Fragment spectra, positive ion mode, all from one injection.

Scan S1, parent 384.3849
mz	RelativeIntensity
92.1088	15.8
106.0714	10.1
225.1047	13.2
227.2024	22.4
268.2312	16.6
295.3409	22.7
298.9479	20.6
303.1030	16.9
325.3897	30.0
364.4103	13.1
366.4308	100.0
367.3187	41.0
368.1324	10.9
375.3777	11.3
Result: Best ion formula, uncertain: C24H50NO2+. Much of the strong signal is not assigned to this ion. It comes off at 12.4 min.

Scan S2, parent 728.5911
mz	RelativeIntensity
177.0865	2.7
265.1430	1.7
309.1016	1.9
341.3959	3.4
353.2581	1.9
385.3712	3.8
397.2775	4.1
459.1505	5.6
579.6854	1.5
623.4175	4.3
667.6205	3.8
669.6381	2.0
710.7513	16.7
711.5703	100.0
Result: Best ion formula, uncertain: C38H82NO11+. This scan alone may not settle the call. It comes off at 12.4 min.

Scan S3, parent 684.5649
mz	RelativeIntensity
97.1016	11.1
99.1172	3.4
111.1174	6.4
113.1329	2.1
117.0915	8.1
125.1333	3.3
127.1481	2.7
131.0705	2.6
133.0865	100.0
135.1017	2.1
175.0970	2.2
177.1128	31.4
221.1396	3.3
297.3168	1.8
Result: Tentatively CCCCCCCCCCCCCCCCCCOCCOCCOCCOCCOCCOCCOCCOCCOCCO or a related isomer (C36H74O10, [M+NH4]+). Class: Organooxygen compounds. Estimated probability 0.62. It comes off at 12.4 min.
Assigned peaks: 97.1016 C7H13+; 111.1174 C8H15+; 117.0915 C6H13O2+
Structure candidates for C36H74O10 [M+NH4]+, most likely first: 62% CCCCCCCCCCCCCCCCCCOCCOCCOCCOCCOCCOCCOCCOCCOCCO; 38% none of these

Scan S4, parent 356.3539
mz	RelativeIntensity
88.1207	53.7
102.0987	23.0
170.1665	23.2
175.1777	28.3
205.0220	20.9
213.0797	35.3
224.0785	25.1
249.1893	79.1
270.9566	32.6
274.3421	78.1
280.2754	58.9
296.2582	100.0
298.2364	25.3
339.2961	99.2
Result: Best ion formula, uncertain: C22H46NO2+. Much of the strong signal is not assigned to this ion. It comes off at 12.5 min.

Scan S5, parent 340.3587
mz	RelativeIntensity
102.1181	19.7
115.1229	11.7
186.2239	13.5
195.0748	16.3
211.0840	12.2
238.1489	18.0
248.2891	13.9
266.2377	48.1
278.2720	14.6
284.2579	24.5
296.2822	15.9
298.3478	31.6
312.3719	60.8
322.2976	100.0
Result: Best ion formula, uncertain: C22H46NO+. This scan alone may not settle the call. Much of the strong signal is not assigned to this ion. It comes off at 12.5 min.

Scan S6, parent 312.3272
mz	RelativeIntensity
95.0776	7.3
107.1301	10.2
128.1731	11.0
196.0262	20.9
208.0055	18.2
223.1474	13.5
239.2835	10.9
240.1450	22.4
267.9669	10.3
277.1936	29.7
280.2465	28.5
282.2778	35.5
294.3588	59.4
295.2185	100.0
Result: Composition C20H42NO+; not identified further. This scan alone may not settle the call. Much of the strong signal is not assigned to this ion. It comes off at 12.5 min.

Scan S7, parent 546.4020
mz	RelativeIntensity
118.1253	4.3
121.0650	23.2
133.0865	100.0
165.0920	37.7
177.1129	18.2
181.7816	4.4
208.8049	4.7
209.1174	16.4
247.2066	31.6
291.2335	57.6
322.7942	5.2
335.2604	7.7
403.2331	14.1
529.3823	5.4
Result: Tentatively CCCCCCCCCc1ccc(OCCOCCOCCOCCOCCOCCOCCO)cc1 or a related isomer (C29H52O8, [M+NH4]+). Estimated probability 0.51. It comes off at 12.5 min.
Assigned peaks: 121.0650 C8H9O+; 165.0920 C10H13O2+; 209.1174 C12H17O3+; 247.2066 C17H27O+; 291.2335 C19H31O2+; 403.2331 C20H35O8+ (loss of C9H21N)
Structure candidates for C29H52O8 [M+NH4]+, most likely first: 21% CCCCCCCCCc1ccc(OCCOCCOCCOCCOCCOCCOCCO)cc1; 17% CCCCCCC(C)(C)c1ccc(OCCOCCOCCOCCOCCOCCOCCO)cc1; 62% none of these

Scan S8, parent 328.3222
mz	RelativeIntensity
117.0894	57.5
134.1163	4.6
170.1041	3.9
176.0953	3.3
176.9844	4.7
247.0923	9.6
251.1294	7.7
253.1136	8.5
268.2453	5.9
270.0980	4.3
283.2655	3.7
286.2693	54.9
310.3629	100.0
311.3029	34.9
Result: Best ion formula, uncertain: C20H42NO2+. Much of the strong signal is not assigned to this ion. It comes off at 12.5 min.

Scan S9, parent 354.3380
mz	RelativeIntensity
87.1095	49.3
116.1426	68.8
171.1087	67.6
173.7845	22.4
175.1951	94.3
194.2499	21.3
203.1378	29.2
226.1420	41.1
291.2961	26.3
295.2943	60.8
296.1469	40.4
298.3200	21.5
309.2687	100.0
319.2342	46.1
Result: Best ion formula, uncertain: C22H44NO2+. Much of the strong signal is not assigned to this ion. It comes off at 12.7 min.

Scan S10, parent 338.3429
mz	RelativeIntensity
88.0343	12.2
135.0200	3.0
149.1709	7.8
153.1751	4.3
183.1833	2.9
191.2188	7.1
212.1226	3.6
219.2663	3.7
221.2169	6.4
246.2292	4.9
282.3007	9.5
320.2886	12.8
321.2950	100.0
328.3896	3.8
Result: Best ion formula, uncertain: C22H44NO+. This scan alone may not settle the call. Much of the strong signal is not assigned to this ion. It comes off at 12.7 min.

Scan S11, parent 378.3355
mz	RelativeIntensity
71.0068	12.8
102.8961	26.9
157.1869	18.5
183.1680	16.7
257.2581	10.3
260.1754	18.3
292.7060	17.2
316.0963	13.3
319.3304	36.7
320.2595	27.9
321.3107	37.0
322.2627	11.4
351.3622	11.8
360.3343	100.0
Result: Composition C22H45NNaO2+; not identified further. Another ion of the same compound would help confirm this. Much of the strong signal is not assigned to this ion. It comes off at 12.7 min.

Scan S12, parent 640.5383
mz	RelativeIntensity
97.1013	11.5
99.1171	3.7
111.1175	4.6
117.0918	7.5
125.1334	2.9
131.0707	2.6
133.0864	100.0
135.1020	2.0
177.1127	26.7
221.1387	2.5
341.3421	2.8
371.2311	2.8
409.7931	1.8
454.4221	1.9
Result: Tentatively CCCCCCCCCCCCCCCCCCOCCOCCOCCOCCOCCOCCOCCOCCO or a related isomer (C34H70O9, [M+NH4]+). Class: Organooxygen compounds. Estimated probability 0.66. It comes off at 12.8 min.
Assigned peaks: 97.1013 C7H13+; 111.1175 C8H15+; 117.0918 C6H13O2+
Structure candidates for C34H70O9 [M+NH4]+, most likely first: 66% CCCCCCCCCCCCCCCCCCOCCOCCOCCOCCOCCOCCOCCOCCO; 34% none of these

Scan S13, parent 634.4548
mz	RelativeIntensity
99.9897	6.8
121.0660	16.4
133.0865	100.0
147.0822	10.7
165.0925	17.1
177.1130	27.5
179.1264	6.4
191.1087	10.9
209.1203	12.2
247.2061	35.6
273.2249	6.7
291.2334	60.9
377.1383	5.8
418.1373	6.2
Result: [M+NH4]+ of C33H60O10; best candidate, uncertain: Nonoxynol-9, CCCCCCCCCc1ccc(OCCOCCOCCOCCOCCOCCOCCOCCOCCO)cc1. Class: Phenol ethers. This scan alone may not settle the call. Estimated probability 0.67. It comes off at 12.8 min.
Assigned peaks: 121.0660 C8H9O+; 133.0865 C6H13O3+; 165.0925 C10H13O2+; 177.1130 C8H17O4+; 209.1203 C15H15N+•; 247.2061 C17H27O+; 291.2334 C19H31O2+
Structure candidates for C33H60O10 [M+NH4]+, most likely first: 67% Nonoxynol-9, CCCCCCCCCc1ccc(OCCOCCOCCOCCOCCOCCOCCOCCOCCO)cc1; 7% CCC(C)CCC(CC)c1ccc(OCCOCCOCCOCCOCCOCCOCCOCCOCCO)cc1; 4% CCC(C)CC(C)(CC)c1ccc(OCCOCCOCCOCCOCCOCCOCCOCCOCCO)cc1; 3% CCCCCCC(C)(C)c1ccc(OCCOCCOCCOCCOCCOCCOCCOCCOCCO)cc1; 19% none of these

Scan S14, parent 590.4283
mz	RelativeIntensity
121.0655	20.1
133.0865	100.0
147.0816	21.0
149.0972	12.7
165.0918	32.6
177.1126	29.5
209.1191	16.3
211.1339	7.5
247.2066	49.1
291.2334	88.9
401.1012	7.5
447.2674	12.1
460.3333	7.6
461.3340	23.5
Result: Tentatively CCCCCCCCCc1ccc(OCCOCCOCCOCCOCCOCCOCCOCCO)cc1 or a related isomer (C31H56O9, [M+NH4]+). Estimated probability 0.52. It comes off at 12.8 min.
Assigned peaks: 121.0655 C8H9O+; 147.0816 C10H11O+; 149.0972 C10H13O+; 165.0918 C10H13O2+; 211.1339 C12H19O3+; 247.2066 C17H27O+; 291.2334 C19H31O2+
Structure candidates for C31H56O9 [M+NH4]+, most likely first: 33% CCCCCCCCCc1ccc(OCCOCCOCCOCCOCCOCCOCCOCCO)cc1; 4% CCC(C)CCC(CC)c1ccc(OCCOCCOCCOCCOCCOCCOCCOCCO)cc1; 4% CCCCCCC(C)(C)c1ccc(OCCOCCOCCOCCOCCOCCOCCOCCO)cc1; 3% CCCCC(CCCC)c1ccc(OCCOCCOCCOCCOCCOCCOCCOCCO)cc1; 56% none of these

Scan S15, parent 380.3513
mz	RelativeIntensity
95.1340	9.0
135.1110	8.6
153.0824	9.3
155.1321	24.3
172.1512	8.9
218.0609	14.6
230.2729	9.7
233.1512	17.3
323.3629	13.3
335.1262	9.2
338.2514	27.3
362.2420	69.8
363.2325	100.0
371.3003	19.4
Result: Best ion formula, uncertain: C22H47NNaO2+. Another ion of the same compound would help confirm this. Much of the strong signal is not assigned to this ion. It comes off at 12.8 min.

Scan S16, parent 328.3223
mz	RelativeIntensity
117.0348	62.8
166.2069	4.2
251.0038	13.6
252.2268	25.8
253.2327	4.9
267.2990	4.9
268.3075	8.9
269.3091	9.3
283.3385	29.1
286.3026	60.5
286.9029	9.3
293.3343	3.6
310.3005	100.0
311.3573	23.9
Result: Best ion formula, uncertain: C20H42NO2+. Much of the strong signal is not assigned to this ion. It comes off at 13.0 min.

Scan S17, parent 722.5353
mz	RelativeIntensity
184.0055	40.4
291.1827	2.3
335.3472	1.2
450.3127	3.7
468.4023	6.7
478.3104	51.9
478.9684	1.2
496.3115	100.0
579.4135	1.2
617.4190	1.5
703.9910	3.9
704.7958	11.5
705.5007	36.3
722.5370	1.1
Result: Best ion formula, uncertain: C38H77NO9P+. This scan alone may not settle the call. It comes off at 13.1 min.

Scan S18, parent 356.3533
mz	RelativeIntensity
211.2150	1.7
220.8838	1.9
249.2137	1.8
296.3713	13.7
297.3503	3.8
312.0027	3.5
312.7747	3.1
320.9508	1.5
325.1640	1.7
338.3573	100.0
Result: Composition C22H46NO2+; not identified further. Much of the strong signal is not assigned to this ion. It comes off at 13.2 min.

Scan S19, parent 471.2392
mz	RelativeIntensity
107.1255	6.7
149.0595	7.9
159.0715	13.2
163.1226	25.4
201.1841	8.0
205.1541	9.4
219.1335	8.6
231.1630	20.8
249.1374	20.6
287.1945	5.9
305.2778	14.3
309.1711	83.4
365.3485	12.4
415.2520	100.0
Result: Composition C27H35O7+; not identified further. This scan alone may not settle the call. It comes off at 13.2 min.

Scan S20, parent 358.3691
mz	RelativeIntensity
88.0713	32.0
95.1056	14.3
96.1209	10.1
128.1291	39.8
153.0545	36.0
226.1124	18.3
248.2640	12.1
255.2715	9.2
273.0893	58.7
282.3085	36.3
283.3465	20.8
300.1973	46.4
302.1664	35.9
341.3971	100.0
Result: Best ion formula, uncertain: C22H48NO2+. Much of the strong signal is not assigned to this ion. It comes off at 13.2 min.

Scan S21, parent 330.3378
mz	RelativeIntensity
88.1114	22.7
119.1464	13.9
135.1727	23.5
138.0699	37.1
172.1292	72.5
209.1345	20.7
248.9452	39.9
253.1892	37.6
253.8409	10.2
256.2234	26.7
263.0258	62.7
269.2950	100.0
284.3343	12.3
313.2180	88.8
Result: Best ion formula, uncertain: C20H44NO2+. Much of the strong signal is not assigned to this ion. It comes off at 13.2 min.

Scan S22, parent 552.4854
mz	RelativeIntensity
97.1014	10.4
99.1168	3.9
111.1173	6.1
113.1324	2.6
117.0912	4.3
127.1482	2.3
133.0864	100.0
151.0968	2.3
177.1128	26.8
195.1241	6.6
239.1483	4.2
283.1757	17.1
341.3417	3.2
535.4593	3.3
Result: Tentatively CCCCCCCCCCCCCCCCCCOCCOCCOCCOCCOCCOCCO or a related isomer (C30H62O7, [M+NH4]+). Class: Organooxygen compounds. Estimated probability 0.56. It comes off at 13.2 min.
Assigned peaks: 97.1014 C7H13+; 111.1173 C8H15+; 117.0912 C6H13O2+; 195.1241 C8H19O5+; 283.1757 C12H27O7+
Structure candidates for C30H62O7 [M+NH4]+, most likely first: 56% CCCCCCCCCCCCCCCCCCOCCOCCOCCOCCOCCOCCO; 44% none of these

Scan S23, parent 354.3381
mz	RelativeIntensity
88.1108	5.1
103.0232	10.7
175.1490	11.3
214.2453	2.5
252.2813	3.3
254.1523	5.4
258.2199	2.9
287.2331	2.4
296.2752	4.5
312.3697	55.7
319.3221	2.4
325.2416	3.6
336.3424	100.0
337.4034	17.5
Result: Best ion formula, uncertain: C22H44NO2+. Much of the strong signal is not assigned to this ion. It comes off at 13.3 min.

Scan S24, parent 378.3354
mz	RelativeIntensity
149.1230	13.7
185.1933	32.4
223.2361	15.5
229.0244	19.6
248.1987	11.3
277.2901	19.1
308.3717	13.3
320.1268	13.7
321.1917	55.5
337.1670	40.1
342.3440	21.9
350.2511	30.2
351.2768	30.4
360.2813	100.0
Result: Best ion formula, uncertain: C22H45NNaO2+. Another ion of the same compound would help confirm this. Much of the strong signal is not assigned to this ion. It comes off at 13.3 min.

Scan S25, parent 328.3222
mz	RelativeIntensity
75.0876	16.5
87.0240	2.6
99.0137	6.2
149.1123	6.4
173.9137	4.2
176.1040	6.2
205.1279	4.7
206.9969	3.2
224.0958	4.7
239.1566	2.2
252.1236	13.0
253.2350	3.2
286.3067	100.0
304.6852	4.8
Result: Best ion formula, uncertain: C20H42NO2+. Much of the strong signal is not assigned to this ion. It comes off at 13.5 min.

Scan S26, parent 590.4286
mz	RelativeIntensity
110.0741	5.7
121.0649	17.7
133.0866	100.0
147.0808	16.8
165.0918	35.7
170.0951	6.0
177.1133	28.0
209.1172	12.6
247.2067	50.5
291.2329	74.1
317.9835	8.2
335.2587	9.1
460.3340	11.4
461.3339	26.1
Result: Tentatively CCCCCCCCCc1ccc(OCCOCCOCCOCCOCCOCCOCCOCCO)cc1 or a related isomer (C31H56O9, [M+NH4]+). Estimated probability 0.52. It comes off at 13.5 min.
Assigned peaks: 121.0649 C8H9O+; 147.0808 C10H11O+; 165.0918 C10H13O2+; 209.1172 C12H17O3+; 247.2067 C17H27O+; 291.2329 C19H31O2+
Structure candidates for C31H56O9 [M+NH4]+, most likely first: 33% CCCCCCCCCc1ccc(OCCOCCOCCOCCOCCOCCOCCOCCO)cc1; 4% CCC(C)CCC(CC)c1ccc(OCCOCCOCCOCCOCCOCCOCCOCCO)cc1; 4% CCCCCCC(C)(C)c1ccc(OCCOCCOCCOCCOCCOCCOCCOCCO)cc1; 3% CCCCC(CCCC)c1ccc(OCCOCCOCCOCCOCCOCCOCCOCCO)cc1; 56% none of these

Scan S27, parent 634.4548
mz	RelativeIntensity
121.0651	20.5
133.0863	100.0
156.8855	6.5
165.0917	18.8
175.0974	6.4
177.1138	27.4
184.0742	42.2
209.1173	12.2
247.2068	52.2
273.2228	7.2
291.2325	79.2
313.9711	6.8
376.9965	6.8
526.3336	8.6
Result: Candidate ion formulas, none certain: C33H64NO10+ (65% of fragment height). Under C33H64NO10+: assigned ions: 291.2325 C19H31O2+, 273.2228 C19H29O+, 247.2068 C17H27O+, 209.1173 C12H17O3+, 177.1138 C8H17O4+, 175.0974 C8H15O4+, 165.0917 C10H13O2+, 133.0863 C6H13O3+, 121.0651 C8H9O+. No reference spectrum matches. It comes off at 13.6 min.

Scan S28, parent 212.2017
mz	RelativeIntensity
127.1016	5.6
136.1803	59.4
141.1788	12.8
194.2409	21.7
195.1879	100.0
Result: Best ion formula, uncertain: C13H26NO+. Much of the strong signal is not assigned to this ion. It comes off at 13.6 min.

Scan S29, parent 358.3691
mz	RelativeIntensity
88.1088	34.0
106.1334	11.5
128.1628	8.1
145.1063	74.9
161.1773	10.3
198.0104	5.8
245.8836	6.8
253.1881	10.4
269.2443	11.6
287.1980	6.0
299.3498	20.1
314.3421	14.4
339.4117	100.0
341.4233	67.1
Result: Best ion formula, uncertain: C22H48NO2+. It comes off at 13.6 min.

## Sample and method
Organism or sample type: Homo sapiens
Instrument: LTQ Orbitrap Velos
Time: 48 h
Treatment: viral protein orf6 plasmid
Strain: HEK293T
Material: cells
Data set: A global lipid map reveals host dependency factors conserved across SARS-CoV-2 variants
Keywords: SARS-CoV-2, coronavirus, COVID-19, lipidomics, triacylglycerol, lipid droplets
